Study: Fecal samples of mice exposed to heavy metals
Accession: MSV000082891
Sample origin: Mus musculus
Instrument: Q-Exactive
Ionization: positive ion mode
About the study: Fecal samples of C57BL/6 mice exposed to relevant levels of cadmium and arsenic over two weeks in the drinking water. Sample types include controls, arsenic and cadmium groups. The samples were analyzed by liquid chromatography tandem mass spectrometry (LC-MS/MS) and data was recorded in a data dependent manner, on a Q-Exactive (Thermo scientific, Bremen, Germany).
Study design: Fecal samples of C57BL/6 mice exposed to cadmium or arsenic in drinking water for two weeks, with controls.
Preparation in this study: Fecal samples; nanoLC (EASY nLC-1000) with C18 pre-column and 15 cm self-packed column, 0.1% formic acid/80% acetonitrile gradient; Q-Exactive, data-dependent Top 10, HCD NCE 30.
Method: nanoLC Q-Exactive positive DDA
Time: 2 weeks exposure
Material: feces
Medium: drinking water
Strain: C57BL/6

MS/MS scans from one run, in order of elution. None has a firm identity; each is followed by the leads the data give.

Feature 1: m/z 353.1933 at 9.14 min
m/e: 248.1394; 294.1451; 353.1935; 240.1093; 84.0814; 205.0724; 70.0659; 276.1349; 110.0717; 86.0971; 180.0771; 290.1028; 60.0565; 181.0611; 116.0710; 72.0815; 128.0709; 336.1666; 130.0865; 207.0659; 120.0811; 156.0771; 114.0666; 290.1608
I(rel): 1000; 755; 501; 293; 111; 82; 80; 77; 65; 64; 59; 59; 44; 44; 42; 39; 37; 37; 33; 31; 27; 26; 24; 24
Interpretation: Tentative composition C15H25N6O4+. Confidence 0.63.
Annotated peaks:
  70.0659 C4H8N+
  84.0814 C5H10N+
  86.0971 C5H12N+
  110.0717 C5H8N3+
  116.0710 C5H10NO2+
  180.0771 C8H10N3O2+ (C7H15N3O2 lost)
  181.0611 C8H9N2O3+ (C7H16N4O lost)
  205.0724 C9H9N4O2+ (C6H16N2O2 lost)
  240.1093 C9H14N5O3+ (C6H11NO lost)
  248.1394 C13H18N3O2+ (C2H7N3O2 lost)
  276.1349 C14H18N3O3+ (CH7N3O lost)
  294.1451 C14H20N3O4+ (CH5N3 lost)
  353.1935 precursor

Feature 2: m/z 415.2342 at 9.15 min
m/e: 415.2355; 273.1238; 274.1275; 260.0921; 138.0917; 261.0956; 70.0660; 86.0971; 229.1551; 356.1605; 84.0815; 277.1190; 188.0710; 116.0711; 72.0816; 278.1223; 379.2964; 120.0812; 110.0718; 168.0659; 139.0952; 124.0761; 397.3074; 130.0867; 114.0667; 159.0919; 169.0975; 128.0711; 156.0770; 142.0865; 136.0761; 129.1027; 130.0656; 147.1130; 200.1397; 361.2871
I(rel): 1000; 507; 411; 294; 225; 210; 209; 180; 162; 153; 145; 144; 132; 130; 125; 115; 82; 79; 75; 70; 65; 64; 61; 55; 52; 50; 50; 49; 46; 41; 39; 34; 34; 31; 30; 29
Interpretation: Losses from the precursor: C3H9N to 356.1605. Fragments with one fitting formula: 159.0919 C10H11N2+, 156.0770 C6H10N3O2+, 147.1130 C6H15N2O2+, 130.0656 C9H8N+, 120.0812 C8H10N+, 116.0711 C5H10NO2+, 114.0667 C4H8N3O+, 110.0718 C5H8N3+, 86.0971 C5H12N+, 84.0815 C5H10N+, 72.0816 C4H10N+, 70.0660 C4H8N+. Possible markers: 120.0812 (phenylalanine immonium), 86.0971 (leucine or isoleucine immonium), 84.0815 (lysine or pipecolate immonium). No confident formula. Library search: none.

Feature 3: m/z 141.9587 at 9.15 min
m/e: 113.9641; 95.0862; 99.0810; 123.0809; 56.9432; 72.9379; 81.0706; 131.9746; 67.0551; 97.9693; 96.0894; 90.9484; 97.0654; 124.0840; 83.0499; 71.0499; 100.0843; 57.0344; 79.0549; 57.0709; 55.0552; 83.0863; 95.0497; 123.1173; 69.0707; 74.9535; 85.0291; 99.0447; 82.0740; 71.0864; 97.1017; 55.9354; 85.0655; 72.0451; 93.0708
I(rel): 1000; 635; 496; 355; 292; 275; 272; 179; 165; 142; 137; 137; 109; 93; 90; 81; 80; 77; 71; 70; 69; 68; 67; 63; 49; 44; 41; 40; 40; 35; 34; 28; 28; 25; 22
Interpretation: Reads as iron adduct ion (FeC3H4NO2+). Confidence 0.97.

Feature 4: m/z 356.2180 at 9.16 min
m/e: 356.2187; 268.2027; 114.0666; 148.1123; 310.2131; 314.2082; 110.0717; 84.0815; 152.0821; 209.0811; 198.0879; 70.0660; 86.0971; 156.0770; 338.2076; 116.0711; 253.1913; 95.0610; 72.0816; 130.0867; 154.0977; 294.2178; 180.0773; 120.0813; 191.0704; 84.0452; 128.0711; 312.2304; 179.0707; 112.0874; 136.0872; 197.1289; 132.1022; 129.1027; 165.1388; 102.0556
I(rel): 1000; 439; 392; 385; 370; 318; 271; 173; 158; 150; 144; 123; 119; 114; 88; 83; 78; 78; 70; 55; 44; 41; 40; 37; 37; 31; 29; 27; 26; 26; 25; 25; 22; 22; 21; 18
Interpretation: Tentatively N(alpha)-acetyl-N(tele)-(1,4-dihydroxynonan-3-yl)-histidine, CCCCCC(O)C(CCO)n1cnc(CC(NC(C)=O)C(=O)O)c1 (C17H29N3O5, [M+H]+). Class: Carboxylic acids and derivatives. Confidence 0.55.
Annotated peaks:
  70.0660 C4H8N+
  72.0816 C4H10N+
  84.0452 C4H6NO+
  84.0815 C5H10N+
  86.0971 C5H12N+
  95.0610 C5H7N2+
  102.0556 C4H8NO2+
  110.0717 C5H8N3+
  112.0874 C5H10N3+
  114.0666 C4H8N3O+
  120.0813 C8H10N+
  128.0711 C6H10NO2+
  129.1027 C6H13N2O+
  130.0867 C6H12NO2+
  132.1022 C6H14NO2+
  136.0872 C7H10N3+
  148.1123 C10H14N+
  152.0821 C7H10N3O+
  154.0977 C7H12N3O+
  156.0770 C6H10N3O2+
  165.1388 C10H17N2+ (C7H13NO5 lost)
  179.0707 C10H11O3+ (C7H19N3O2 lost)
  180.0773 C8H10N3O2+ (C9H20O3 lost)
  191.0704 C11H11O3+ (C6H19N3O2 lost)
  197.1289 C10H17N2O2+ (C7H13NO3 lost)
  198.0879 C8H12N3O3+ (C9H18O2 lost)
  209.0811 C11H13O4+ (C6H17N3O lost)
  253.1913 C14H25N2O2+ (C3H5NO3 lost)
  268.2027 C14H26N3O2+ (C3H4O3 lost)
  294.2178 C16H28N3O2+ (CH2O3 lost)
  310.2131 C16H28N3O3+ (CH2O2 lost)
  312.2304 C16H30N3O3+ (CO2 lost)
  314.2082 C15H28N3O4+ (C2H2O lost)
  338.2076 C17H28N3O4+ (H2O lost)
  356.2187 precursor
Candidates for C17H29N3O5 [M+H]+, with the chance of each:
  N(alpha)-acetyl-N(tele)-(1,4-dihydroxynonan-3-yl)-histidine, CCCCCC(O)C(CCO)n1cnc(CC(NC(C)=O)C(=O)O)c1, p=0.55
  none of these, p=0.45

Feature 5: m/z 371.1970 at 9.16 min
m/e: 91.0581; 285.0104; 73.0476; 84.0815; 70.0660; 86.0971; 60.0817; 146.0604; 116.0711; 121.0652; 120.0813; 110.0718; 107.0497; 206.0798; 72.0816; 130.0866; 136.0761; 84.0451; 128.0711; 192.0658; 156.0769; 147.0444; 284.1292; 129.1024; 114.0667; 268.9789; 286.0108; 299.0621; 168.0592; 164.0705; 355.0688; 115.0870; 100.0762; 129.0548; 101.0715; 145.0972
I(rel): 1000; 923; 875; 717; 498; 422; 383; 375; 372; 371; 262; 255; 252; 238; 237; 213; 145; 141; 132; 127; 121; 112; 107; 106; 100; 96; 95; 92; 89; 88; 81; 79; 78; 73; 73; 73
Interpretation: Ion C21H27N2O4+, likely [M]+ of C21H27N2O4; structure open. Class: Carboxylic acids and derivatives. A better scan would help confirm this. Confidence 0.80.
Annotated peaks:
  60.0817 C3H10N+
  70.0660 C4H8N+
  72.0816 C4H10N+
  84.0451 C4H6NO+
  84.0815 C5H10N+
  86.0971 C5H12N+
  100.0762 C5H10NO+
  101.0715 C4H9N2O+
  107.0497 C7H7O+
  115.0870 C5H11N2O+
  116.0711 C5H10NO2+
  120.0813 C8H10N+
  121.0652 C8H9O+
  128.0711 C6H10NO2+
  129.0548 C6H9O3+
  129.1024 C6H13N2O+
  130.0866 C6H12NO2+
  136.0761 C8H10NO+
  145.0972 C6H13N2O2+
  146.0604 C9H8NO+
  147.0444 C9H7O2+
  164.0705 C9H10NO2+
  192.0658 C10H10NO3+ (C11H17NO lost)
  284.1292 C17H18NO3+ (C4H9NO lost)
Candidates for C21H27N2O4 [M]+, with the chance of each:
  C[N+](C)(C)C(Cc1ccc(O)cc1)C(=O)NC(Cc1ccccc1)C(=O)O (in silico), p=0.18
  none of these, p=0.82

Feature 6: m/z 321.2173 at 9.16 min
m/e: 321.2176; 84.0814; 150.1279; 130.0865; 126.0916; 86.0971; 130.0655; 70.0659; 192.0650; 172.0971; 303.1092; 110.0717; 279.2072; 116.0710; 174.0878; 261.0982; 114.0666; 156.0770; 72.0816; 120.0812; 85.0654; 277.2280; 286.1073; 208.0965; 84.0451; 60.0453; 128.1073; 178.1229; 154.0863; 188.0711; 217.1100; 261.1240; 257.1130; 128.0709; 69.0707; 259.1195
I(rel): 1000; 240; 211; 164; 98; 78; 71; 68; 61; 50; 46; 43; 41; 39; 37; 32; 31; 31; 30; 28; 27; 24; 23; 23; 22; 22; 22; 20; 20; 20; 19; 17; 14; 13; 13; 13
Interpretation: Losses from the precursor: C2H2O to 279.2072. Ranked ion formulas (unconfirmed): C18H29N2O3+ 0.51. If right, neutral C18H28N2O3, [M+H]+. Assuming C18H29N2O3+: main product ions: 279.2072 C16H27N2O2+, 277.2280 C17H29N2O+, 178.1229 C11H16NO+, 172.0971 C8H14NO3+, 154.0863 C8H12NO2+, 150.1279 C10H16N+, 130.0865 C6H12NO2+, 130.0655 C9H8N+, 128.1073 C7H14NO+, 128.0709 C6H10NO2+, 126.0916 C7H12NO+, 120.0812 C8H10N+, 116.0710 C5H10NO2+, 86.0971 C5H12N+, 85.0654 C5H9O+, 84.0814 C5H10N+, 84.0451 C4H6NO+, 72.0816 C4H10N+, 70.0659 C4H8N+, 69.0707 C5H9+, 60.0453 C2H6NO+. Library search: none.

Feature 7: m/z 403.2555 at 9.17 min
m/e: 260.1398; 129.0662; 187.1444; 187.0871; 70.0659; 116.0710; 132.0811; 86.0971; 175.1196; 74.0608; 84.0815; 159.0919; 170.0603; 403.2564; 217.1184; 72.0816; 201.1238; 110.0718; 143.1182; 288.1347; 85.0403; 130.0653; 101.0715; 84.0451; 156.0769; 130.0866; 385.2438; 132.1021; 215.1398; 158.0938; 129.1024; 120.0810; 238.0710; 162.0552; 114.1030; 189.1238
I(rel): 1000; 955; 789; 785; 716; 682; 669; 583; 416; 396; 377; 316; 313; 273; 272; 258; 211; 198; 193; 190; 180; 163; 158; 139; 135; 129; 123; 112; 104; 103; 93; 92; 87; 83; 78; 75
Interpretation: Ion C18H35N4O6+, likely [M+H]+ of C18H34N4O6; structure open. A better scan would help confirm this. Confidence 0.87.
Annotated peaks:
  70.0659 C4H8N+
  72.0816 C4H10N+
  74.0608 C3H8NO+
  84.0451 C4H6NO+
  84.0815 C5H10N+
  85.0403 C3H5N2O+
  86.0971 C5H12N+
  101.0715 C4H9N2O+
  110.0718 C5H8N3+
  114.1030 C5H12N3+
  116.0710 C5H10NO2+
  120.0810 C8H10N+
  129.0662 C5H9N2O2+
  129.1024 C6H13N2O+
  130.0653 C9H8N+
  130.0866 C6H12NO2+
  132.0811 C9H10N+
  132.1021 C6H14NO2+
  143.1182 C7H15N2O+
  156.0769 C6H10N3O2+
  158.0938 C6H12N3O2+
  159.0919 C10H11N2+
  162.0552 C9H8NO2+
  170.0603 C11H8NO+
  175.1196 C6H15N4O2+
  187.0871 C11H11N2O+
  187.1444 C9H19N2O2+
  189.1238 C8H17N2O3+
  201.1238 C9H17N2O3+
  215.1398 C10H19N2O3+ (C8H16N2O3 lost)
  217.1184 C9H17N2O4+ (C9H18N2O2 lost)
  403.2564 precursor

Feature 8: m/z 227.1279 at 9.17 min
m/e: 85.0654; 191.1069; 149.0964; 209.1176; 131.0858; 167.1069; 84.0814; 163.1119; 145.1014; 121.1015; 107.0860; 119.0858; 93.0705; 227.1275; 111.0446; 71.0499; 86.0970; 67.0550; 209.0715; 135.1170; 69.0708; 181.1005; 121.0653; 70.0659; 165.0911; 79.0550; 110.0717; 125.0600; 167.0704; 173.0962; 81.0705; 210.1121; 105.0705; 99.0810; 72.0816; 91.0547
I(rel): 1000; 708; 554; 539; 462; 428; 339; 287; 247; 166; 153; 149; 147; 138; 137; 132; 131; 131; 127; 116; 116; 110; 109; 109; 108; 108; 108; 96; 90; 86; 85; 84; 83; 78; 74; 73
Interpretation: Losses from the precursor: H2O to 209.1176, 2 H2O to 191.1069, C2H4O2 to 167.1069, CH2O2 + H2O to 163.1119. Fragments with one fitting formula: 135.1170 C10H15+, 121.1015 C9H13+, 121.0653 C8H9O+, 119.0858 C9H11+, 111.0446 C6H7O2+, 110.0717 C5H8N3+, 107.0860 C8H11+, 105.0705 C8H9+, 99.0810 C6H11O+, 93.0705 C7H9+, 91.0547 C7H7+, 86.0970 C5H12N+, 85.0654 C5H9O+, 84.0814 C5H10N+, 81.0705 C6H9+, 79.0550 C6H7+, 72.0816 C4H10N+, 71.0499 C4H7O+, 70.0659 C4H8N+, 69.0708 C5H9+, 67.0550 C5H7+. Possible markers: 84.0814 (lysine or pipecolate immonium). No confident formula. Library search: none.

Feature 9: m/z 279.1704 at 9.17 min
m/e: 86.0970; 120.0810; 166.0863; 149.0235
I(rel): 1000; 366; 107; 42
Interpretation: [M+H]+ of C15H22N2O3; a weak lead is H-Leu-Phe-OH, CC(C)CC(N)C(=O)NC(Cc1ccccc1)C(=O)O or something close to it. Class: Carboxylic acids and derivatives. Confidence 0.53.
Annotated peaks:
  86.0970 C5H12N+ (C10H11NO3 lost)
  120.0810 C8H10N+ (C7H13NO3 lost)
  149.0235 C8H5O3+ (C7H18N2 lost)
  166.0863 C9H12NO2+ (C6H11NO lost)
Candidates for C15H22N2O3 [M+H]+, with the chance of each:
  H-Leu-Phe-OH, CC(C)CC(N)C(=O)NC(Cc1ccccc1)C(=O)O, p=0.53
  H-Ile-Phe, CCC(C)C(N)C(=O)NC(Cc1ccccc1)C(=O)O, p=0.06
  none of these, p=0.41

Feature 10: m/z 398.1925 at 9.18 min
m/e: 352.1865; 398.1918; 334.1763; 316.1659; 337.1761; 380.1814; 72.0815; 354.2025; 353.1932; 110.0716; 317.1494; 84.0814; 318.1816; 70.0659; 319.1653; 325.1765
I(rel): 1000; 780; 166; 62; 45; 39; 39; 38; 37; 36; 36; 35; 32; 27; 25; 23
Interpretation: Tentative composition C18H28N3O7+. Confidence 0.64.
Annotated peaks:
  316.1659 C17H22N3O3+ (CH6O4 lost)
  334.1763 C17H24N3O4+ (CH2O2 + H2O lost)
  337.1761 C17H25N2O5+ (CH3NO2 lost)
  352.1865 C17H26N3O5+ (CH2O2 lost)
  398.1918 precursor

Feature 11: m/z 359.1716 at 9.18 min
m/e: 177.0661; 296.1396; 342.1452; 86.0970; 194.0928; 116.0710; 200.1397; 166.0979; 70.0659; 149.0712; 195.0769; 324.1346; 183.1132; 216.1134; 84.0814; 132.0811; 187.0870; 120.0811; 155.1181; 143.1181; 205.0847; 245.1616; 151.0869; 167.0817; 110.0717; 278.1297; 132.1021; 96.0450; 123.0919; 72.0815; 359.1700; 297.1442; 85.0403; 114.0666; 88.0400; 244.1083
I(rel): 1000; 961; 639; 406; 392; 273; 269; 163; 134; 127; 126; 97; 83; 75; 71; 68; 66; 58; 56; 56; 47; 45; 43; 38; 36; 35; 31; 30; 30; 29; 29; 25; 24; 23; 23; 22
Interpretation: Tentative composition C18H23N4O4+. Confidence 0.63.
Annotated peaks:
  70.0659 C4H8N+
  84.0814 C5H10N+
  86.0970 C5H12N+
  116.0710 C5H10NO2+
  120.0811 C8H10N+
  132.0811 C9H10N+
  143.1181 C7H15N2O+
  149.0712 C8H9N2O+
  151.0869 C8H11N2O+
  155.1181 C8H15N2O+
  166.0979 C8H12N3O+ (C10H11NO3 lost)
  177.0661 C9H9N2O2+ (C9H14N2O2 lost)
  183.1132 C9H15N2O2+ (C9H8N2O2 lost)
  187.0870 C11H11N2O+ (C7H12N2O3 lost)
  194.0928 C9H12N3O2+ (C9H11NO2 lost)
  195.0769 C9H11N2O3+ (C9H12N2O lost)
  200.1397 C9H18N3O2+ (C9H5NO2 lost)
  216.1134 C12H14N3O+ (C6H9NO3 lost)
  296.1396 C17H18N3O2+ (CH5NO2 lost)
  324.1346 C18H18N3O3+ (H2O + NH3 lost)
  342.1452 C18H20N3O4+ (NH3 lost)
  359.1700 precursor

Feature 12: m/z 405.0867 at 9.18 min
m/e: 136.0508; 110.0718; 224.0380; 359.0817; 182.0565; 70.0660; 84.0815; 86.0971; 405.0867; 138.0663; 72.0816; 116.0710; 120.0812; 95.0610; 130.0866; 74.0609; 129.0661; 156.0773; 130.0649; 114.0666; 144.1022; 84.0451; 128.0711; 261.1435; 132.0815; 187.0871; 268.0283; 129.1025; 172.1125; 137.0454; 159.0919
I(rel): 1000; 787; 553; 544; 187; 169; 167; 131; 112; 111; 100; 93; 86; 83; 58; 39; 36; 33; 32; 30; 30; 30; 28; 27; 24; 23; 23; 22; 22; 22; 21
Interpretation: Losses from the precursor: CH2O2 to 359.0817. Ranked ion formulas (unconfirmed): C17H17N4O6S+ 0.56. If right, neutral C17H16N4O6S, [M+H]+. Assuming C17H17N4O6S+: fragments: 359.0817 C16H15N4O4S+, 224.0380 C10H10NO3S+, 182.0565 C7H8N3O3+, 138.0663 C6H8N3O+, 136.0508 C6H6N3O+, 120.0812 C8H10N+, 116.0710 C5H10NO2+, 110.0718 C5H8N3+, 95.0610 C5H7N2+, 84.0815 C5H10N+, 72.0816 C4H10N+, 70.0660 C4H8N+. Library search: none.

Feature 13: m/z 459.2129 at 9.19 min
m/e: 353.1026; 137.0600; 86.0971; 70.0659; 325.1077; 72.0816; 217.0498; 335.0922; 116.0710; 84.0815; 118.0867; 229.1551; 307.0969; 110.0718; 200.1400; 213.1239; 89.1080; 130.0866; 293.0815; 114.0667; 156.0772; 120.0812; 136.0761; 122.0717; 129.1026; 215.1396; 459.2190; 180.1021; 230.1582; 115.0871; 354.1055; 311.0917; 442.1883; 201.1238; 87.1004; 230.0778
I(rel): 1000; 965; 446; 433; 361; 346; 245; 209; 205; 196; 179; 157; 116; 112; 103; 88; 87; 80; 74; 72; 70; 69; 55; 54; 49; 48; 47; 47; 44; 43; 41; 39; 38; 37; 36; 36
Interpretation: Fragments with one fitting formula: 156.0772 C6H10N3O2+, 122.0717 C6H8N3+, 120.0812 C8H10N+, 118.0867 C5H12NO2+, 116.0710 C5H10NO2+, 114.0667 C4H8N3O+, 110.0718 C5H8N3+, 89.1080 C4H13N2+, 86.0971 C5H12N+, 84.0815 C5H10N+, 72.0816 C4H10N+, 70.0659 C4H8N+. Possible markers: 86.0971 (leucine or isoleucine immonium), 84.0815 (lysine or pipecolate immonium), 70.0659 (proline immonium). No confident formula. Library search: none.

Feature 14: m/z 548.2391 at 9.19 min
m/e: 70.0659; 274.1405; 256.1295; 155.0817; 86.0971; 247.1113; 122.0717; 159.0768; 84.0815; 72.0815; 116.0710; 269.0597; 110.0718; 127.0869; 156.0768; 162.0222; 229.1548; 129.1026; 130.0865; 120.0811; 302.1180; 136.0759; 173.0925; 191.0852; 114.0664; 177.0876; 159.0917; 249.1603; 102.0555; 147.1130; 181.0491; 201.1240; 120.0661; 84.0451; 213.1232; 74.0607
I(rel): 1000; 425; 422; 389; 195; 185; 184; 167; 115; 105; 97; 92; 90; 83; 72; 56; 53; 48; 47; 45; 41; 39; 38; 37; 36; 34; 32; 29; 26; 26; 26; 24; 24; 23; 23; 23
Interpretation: Tentative composition C22H38N5O9S+. Confidence 0.77.
Annotated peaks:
  70.0659 C4H8N+
  72.0815 C4H10N+
  84.0815 C5H10N+
  86.0971 C5H12N+
  110.0718 C5H8N3+
  116.0710 C5H10NO2+
  120.0811 C8H10N+
  122.0717 C6H8N3+
  127.0869 C6H11N2O+
  129.1026 C6H13N2O+
  130.0865 C6H12NO2+
  155.0817 C7H11N2O2+
  156.0768 C6H10N3O2+
  159.0768 C6H11N2O3+
  162.0222 C5H8NO3S+
  229.1548 C11H21N2O3+
  256.1295 C11H18N3O4+
  274.1405 C11H20N3O5+
  302.1180 C12H20N3O4S+

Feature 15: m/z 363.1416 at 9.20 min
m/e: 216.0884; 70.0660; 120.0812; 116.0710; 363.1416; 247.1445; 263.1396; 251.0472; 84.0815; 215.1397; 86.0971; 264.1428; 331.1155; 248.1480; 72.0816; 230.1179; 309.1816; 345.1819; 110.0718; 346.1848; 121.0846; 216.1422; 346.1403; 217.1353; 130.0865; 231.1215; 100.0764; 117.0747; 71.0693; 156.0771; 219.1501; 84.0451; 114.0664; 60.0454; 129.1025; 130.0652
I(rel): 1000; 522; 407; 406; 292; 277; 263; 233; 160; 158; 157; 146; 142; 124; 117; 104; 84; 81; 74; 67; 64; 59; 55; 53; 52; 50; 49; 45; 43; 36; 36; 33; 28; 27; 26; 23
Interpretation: Losses from the precursor: CH4O to 331.1155. Fragments with one fitting formula: 120.0812 C8H10N+, 116.0710 C5H10NO2+, 110.0718 C5H8N3+, 86.0971 C5H12N+, 84.0815 C5H10N+, 72.0816 C4H10N+, 70.0660 C4H8N+. Possible markers: 120.0812 (phenylalanine immonium), 86.0971 (leucine or isoleucine immonium), 84.0815 (lysine or pipecolate immonium). Ranked ion formulas (unconfirmed): C15H19N6O5+ 0.25. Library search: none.
